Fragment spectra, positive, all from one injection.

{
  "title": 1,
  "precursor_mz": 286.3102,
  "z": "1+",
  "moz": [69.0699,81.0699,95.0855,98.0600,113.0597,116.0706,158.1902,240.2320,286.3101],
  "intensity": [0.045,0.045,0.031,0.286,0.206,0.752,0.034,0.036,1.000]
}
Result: The ion is C18H40NO+. This scan alone may not settle the call. It comes off at 4.8 min.

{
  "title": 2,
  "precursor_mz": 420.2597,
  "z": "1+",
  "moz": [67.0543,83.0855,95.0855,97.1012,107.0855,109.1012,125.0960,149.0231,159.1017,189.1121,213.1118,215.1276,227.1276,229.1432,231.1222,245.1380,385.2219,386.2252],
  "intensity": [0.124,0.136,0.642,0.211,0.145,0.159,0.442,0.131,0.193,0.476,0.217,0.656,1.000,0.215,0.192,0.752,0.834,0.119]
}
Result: Best ion formula, uncertain: C20H38NO8+. It comes off at 4.8 min.
Peak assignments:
  67.0543 = C5H7+
  83.0855 = C6H11+
  95.0855 = C7H11+
  97.1012 = C7H13+
  107.0855 = C8H11+
  109.1012 = C8H13+
  125.0960 = C8H13O+
  149.0231 = C8H5O3+
  159.1017 = C8H15O3+
  189.1121 = C9H17O4+
  213.1118 = C11H17O4+
  215.1276 = C11H19O4+
  227.1276 = C12H19O4+ loss of C8H19NO4
  229.1432 = C12H21O4+ loss of C8H17NO4
  231.1222 = C11H19O5+ loss of C9H19NO3
  245.1380 = C12H21O5+ loss of C8H17NO3
  385.2219 = C20H33O7+ loss of H2O + NH3

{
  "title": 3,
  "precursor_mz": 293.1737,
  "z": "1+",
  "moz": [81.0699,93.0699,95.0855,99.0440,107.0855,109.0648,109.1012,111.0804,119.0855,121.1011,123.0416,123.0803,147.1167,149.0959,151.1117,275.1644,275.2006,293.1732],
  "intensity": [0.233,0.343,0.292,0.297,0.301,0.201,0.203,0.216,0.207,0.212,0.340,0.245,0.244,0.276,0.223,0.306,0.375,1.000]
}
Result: The ion is C17H25O4+. This scan alone may not settle the call. (p = 0.91). It comes off at 4.8 min.
Peak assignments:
  81.0699 = C6H9+
  93.0699 = C7H9+
  95.0855 = C7H11+ loss of C10H14O4
  99.0440 = C5H7O2+ loss of C12H18O2
  107.0855 = C8H11+ loss of C9H14O4
  109.0648 = C7H9O+ loss of C10H16O3
  109.1012 = C8H13+ loss of C9H12O4
  111.0804 = C7H11O+ loss of C10H14O3
  119.0855 = C9H11+ loss of C8H14O4
  121.1011 = C9H13+ loss of C8H12O4
  123.0803 = C8H11O+ loss of C9H14O3
  147.1167 = C11H15+ loss of C6H10O4
  149.0959 = C10H13O+ loss of C7H12O3
  151.1117 = C10H15O+ loss of C7H10O3
  275.1644 = C17H23O3+ loss of H2O
  293.1732 = precursor

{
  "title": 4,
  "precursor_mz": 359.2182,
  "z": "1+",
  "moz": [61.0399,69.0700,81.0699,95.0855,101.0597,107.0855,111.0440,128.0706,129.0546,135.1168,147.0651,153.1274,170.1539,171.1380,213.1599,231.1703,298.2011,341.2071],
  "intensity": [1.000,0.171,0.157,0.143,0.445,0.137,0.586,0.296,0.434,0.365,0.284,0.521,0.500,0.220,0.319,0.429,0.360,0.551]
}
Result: Ranked ion formulas (unconfirmed): C17H31N2O6+ (100% of fragment height). Top candidate: [M+H]+ of C17H30N2O6. Under C17H31N2O6+: fragments: 341.2071 C17H29N2O5+, 298.2011 C16H28NO4+, 231.1703 C11H23N2O3+, 213.1599 C11H21N2O2+, 171.1380 C10H19O2+, 170.1539 C10H20NO+, 153.1274 C10H17O+, 147.0651 C6H11O4+, 135.1168 C10H15+, 129.0546 C6H9O3+, 128.0706 C6H10NO2+, 111.0440 C6H7O2+, 107.0855 C8H11+, 101.0597 C5H9O2+, 95.0855 C7H11+, 81.0699 C6H9+, 69.0700 C5H9+. Neutral losses: H2O to 341.2071, C6H10O4 to 213.1599. It comes off at 4.8 min.

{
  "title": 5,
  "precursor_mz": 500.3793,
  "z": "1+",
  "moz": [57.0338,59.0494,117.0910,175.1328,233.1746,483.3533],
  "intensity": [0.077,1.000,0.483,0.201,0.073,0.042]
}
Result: Likely PPG (8), CC(O)COC(C)COC(C)COC(C)COC(C)COC(C)COC(C)COC(C)CO (C24H50O9, [M+NH4]+). Likely class: Organooxygen compounds. (p = 0.72). It comes off at 4.8 min.
Chance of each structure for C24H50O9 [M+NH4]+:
  0.72 PPG (8), CC(O)COC(C)COC(C)COC(C)COC(C)COC(C)COC(C)COC(C)CO
  0.06 CC(O)COC(C)COC(C)COC(C)COCC(C)OCC(C)OCC(C)OCC(C)O
  0.22 not listed
Peak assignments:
  57.0338 = C3H5O+
  59.0494 = C3H7O+
  117.0910 = C6H13O2+
  175.1328 = C9H19O3+
  233.1746 = C12H25O4+
  483.3533 = C24H51O9+ loss of NH3

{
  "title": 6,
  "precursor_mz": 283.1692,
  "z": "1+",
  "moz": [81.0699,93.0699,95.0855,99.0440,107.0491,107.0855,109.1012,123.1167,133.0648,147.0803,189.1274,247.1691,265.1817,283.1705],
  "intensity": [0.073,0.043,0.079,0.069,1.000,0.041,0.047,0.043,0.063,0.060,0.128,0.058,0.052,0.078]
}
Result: The ion is C19H23O2+. This scan alone may not settle the call. (p = 0.96). It comes off at 4.9 min.
Peak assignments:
  81.0699 = C6H9+
  93.0699 = C7H9+ loss of C12H14O2
  95.0855 = C7H11+ loss of C12H12O2
  99.0440 = C5H7O2+ loss of C14H16
  107.0491 = C7H7O+ loss of C12H16O
  107.0855 = C8H11+ loss of C11H12O2
  109.1012 = C8H13+ loss of C11H10O2
  123.1167 = C9H15+ loss of C10H8O2
  133.0648 = C9H9O+ loss of C10H14O
  147.0803 = C10H11O+ loss of C9H12O
  189.1274 = C13H17O+ loss of C6H6O
  283.1705 = precursor

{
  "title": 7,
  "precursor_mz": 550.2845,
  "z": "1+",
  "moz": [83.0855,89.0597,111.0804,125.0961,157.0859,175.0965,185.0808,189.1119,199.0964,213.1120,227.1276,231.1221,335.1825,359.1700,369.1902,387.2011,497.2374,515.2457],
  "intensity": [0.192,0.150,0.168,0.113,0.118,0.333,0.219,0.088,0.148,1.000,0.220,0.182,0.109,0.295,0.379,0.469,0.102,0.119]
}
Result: Ranked ion formulas (unconfirmed): C25H44NO12+ (92% of fragment height). Top candidate: [M+NH4]+ of C25H40O12. Under C25H44NO12+: main product ions: 497.2374 C25H37O10+, 387.2011 C19H31O8+, 369.1902 C19H29O7+, 359.1700 C17H27O8+, 231.1221 C11H19O5+, 227.1276 C12H19O4+, 213.1120 C11H17O4+, 199.0964 C10H15O4+, 189.1119 C9H17O4+, 185.0808 C9H13O4+, 175.0965 C8H15O4+, 157.0859 C8H13O3+, 125.0961 C8H13O+, 111.0804 C7H11O+, 89.0597 C4H9O2+, 83.0855 C6H11+. It comes off at 4.9 min.

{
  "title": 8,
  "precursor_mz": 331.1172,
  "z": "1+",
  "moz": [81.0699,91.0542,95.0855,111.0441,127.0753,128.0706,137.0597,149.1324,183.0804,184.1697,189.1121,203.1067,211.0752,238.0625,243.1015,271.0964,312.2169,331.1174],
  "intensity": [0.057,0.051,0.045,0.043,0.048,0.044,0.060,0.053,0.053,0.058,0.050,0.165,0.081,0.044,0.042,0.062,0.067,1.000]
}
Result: Best ion formula, uncertain: C18H19O6+. (p = 0.81). It comes off at 4.9 min.
Peak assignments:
  81.0699 = C6H9+
  91.0542 = C7H7+
  95.0855 = C7H11+
  111.0441 = C6H7O2+
  127.0753 = C7H11O2+
  137.0597 = C8H9O2+ loss of C10H10O4
  183.0804 = C13H11O+ loss of C5H8O5
  203.1067 = C13H15O2+ loss of C5H4O4
  211.0752 = C14H11O2+ loss of C4H8O4
  238.0625 = C15H10O3+•
  243.1015 = C15H15O3+ loss of C3H4O3
  271.0964 = C16H15O4+ loss of C2H4O2
  331.1174 = precursor

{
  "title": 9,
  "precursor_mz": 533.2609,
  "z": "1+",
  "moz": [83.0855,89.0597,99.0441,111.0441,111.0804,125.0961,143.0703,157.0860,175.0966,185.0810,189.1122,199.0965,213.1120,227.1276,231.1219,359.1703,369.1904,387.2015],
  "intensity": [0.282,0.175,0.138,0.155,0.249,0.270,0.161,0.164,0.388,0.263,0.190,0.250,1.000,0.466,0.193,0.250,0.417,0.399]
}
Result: Best ion formula, uncertain: C25H41O12+. (p = 0.55). It comes off at 4.9 min.
Peak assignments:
  83.0855 = C6H11+
  89.0597 = C4H9O2+
  99.0441 = C5H7O2+
  111.0441 = C6H7O2+
  111.0804 = C7H11O+
  125.0961 = C8H13O+
  143.0703 = C7H11O3+
  157.0860 = C8H13O3+
  175.0966 = C8H15O4+
  185.0810 = C9H13O4+
  189.1122 = C9H17O4+
  199.0965 = C10H15O4+
  213.1120 = C11H17O4+
  227.1276 = C12H19O4+
  231.1219 = C11H19O5+
  359.1703 = C17H27O8+ loss of C8H14O4
  369.1904 = C19H29O7+ loss of C6H12O5
  387.2015 = C19H31O8+ loss of C6H10O4

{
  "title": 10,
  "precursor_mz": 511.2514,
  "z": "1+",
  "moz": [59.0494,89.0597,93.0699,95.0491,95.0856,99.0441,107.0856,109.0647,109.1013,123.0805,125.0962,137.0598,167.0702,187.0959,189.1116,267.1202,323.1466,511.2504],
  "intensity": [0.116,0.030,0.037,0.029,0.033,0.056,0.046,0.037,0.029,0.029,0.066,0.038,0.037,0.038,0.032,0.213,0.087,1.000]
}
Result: Best ion formula, uncertain: C24H40NaO10+. (p = 0.88). It comes off at 4.9 min.
Peak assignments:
  59.0494 = C3H7O+
  89.0597 = C4H9O2+
  93.0699 = C7H9+
  95.0491 = C6H7O+
  95.0856 = C7H11+
  99.0441 = C5H7O2+
  107.0856 = C8H11+
  109.0647 = C7H9O+
  109.1013 = C8H13+
  123.0805 = C8H11O+
  125.0962 = C8H13O+
  137.0598 = C8H9O2+
  167.0702 = C9H11O3+
  187.0959 = C9H15O4+
  189.1116 = C9H17O4+
  267.1202 = C12H20NaO5+
  323.1466 = C15H24NaO6+ loss of C9H16O4
  511.2504 = precursor

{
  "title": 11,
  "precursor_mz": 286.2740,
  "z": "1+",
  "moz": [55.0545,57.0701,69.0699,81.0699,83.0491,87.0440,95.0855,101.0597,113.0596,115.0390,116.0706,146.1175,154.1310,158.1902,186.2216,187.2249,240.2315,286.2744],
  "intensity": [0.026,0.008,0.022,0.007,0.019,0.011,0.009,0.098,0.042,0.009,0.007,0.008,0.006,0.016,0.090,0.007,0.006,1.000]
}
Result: C17H36NO2+; most likely C17H36NO2 as [M]+. No structure assigned. Likely class: Fatty Acyls. (p = 0.85). It comes off at 4.9 min.
Chance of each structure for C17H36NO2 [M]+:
  0.19 CCCCCCCCCC[N+](C)(C)CCCCC(=O)O (in silico)
  0.81 not listed
Peak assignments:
  55.0545 = C4H7+
  57.0701 = C4H9+
  69.0699 = C5H9+
  81.0699 = C6H9+
  83.0491 = C5H7O+
  87.0440 = C4H7O2+ loss of C13H29N
  95.0855 = C7H11+ loss of C10H25NO2
  101.0597 = C5H9O2+ loss of C12H27N
  113.0596 = C6H9O2+ loss of C11H27N
  116.0706 = C5H10NO2+ loss of C12H26
  146.1175 = C7H16NO2+ loss of C10H20
  158.1902 = C10H24N+ loss of C7H12O2
  186.2216 = C12H28N+ loss of C5H8O2
  240.2315 = C15H30NO+ loss of C2H6O
  286.2744 = precursor

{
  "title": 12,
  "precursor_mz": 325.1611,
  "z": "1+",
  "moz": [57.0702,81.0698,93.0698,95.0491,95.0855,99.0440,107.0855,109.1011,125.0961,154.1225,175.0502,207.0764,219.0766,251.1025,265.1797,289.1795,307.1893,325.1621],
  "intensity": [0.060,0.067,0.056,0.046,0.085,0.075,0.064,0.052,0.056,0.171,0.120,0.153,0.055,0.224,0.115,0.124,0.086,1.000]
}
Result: Best ion formula, uncertain: C15H26NaO6+. This ion alone may not settle the call. (p = 0.56). It comes off at 4.9 min.
Peak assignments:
  57.0702 = C4H9+
  81.0698 = C6H9+
  93.0698 = C7H9+
  95.0491 = C6H7O+
  95.0855 = C7H11+
  99.0440 = C5H7O2+
  107.0855 = C8H11+
  109.1011 = C8H13+
  125.0961 = C8H13O+
  325.1621 = precursor

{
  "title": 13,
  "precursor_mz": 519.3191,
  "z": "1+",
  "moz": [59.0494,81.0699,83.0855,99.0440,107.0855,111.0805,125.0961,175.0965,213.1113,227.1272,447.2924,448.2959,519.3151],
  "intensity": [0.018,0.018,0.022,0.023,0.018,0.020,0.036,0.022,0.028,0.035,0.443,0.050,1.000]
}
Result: Low-mass fragments fit 125.0961 C8H13O+, 99.0440 C5H7O2+. It comes off at 4.9 min.

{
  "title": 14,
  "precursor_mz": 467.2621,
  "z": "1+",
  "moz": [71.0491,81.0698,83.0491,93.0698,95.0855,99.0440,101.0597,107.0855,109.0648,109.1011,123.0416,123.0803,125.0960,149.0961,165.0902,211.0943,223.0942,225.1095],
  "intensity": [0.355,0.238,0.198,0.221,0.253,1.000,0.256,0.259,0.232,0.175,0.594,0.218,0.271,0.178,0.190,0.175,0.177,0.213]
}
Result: Low-mass fragments fit 149.0961 C10H13O+, 125.0960 C8H13O+, 123.0803 C8H11O+, 109.1011 C8H13+, 109.0648 C7H9O+, 107.0855 C8H11+, 101.0597 C5H9O2+, 99.0440 C5H7O2+, 95.0855 C7H11+, 93.0698 C7H9+, 83.0491 C5H7O+, 81.0698 C6H9+, 71.0491 C4H7O+. It comes off at 4.9 min.

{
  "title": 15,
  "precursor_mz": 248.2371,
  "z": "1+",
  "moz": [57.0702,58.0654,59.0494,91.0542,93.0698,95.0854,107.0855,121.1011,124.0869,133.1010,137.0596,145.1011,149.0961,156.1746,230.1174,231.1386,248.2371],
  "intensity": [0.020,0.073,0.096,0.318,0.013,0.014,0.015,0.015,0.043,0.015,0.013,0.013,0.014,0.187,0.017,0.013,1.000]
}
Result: Likely Benzyl-dimethyl-octylammonium, CCCCCCCC[N+](C)(C)Cc1ccccc1 (C17H30N, [M]+). Likely class: Benzene and substituted derivatives. (p = 0.77). It comes off at 4.9 min.
Chance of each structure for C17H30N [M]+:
  0.77 Benzyl-dimethyl-octylammonium, CCCCCCCC[N+](C)(C)Cc1ccccc1
  0.23 not listed
Peak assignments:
  57.0702 = C4H9+ (piece *CCCC)
  58.0654 = C3H8N+ dimethyliminium
  91.0542 = C7H7+ benzyl/tropylium
  93.0698 = C7H9+ loss of C10H21N
  95.0854 = C7H11+ loss of C10H19N
  107.0855 = C8H11+ loss of C9H19N
  121.1011 = C9H13+ loss of C8H17N
  133.1010 = C10H13+ loss of C7H17N
  156.1746 = C10H22N+ loss of C7H8
  248.2371 = precursor

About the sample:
Acquired on: Q Exactive
Preparation in this study: Cotton swabs moistened with 50% ethanol; extracted in ethanol-water (1:1); C18 reverse phase LC, positive ESI, Q Exactive Plus; sulfadimethoxine internal standard.
Method: C18 positive ESI Q Exactive Plus
Run type: pooled QC
Project: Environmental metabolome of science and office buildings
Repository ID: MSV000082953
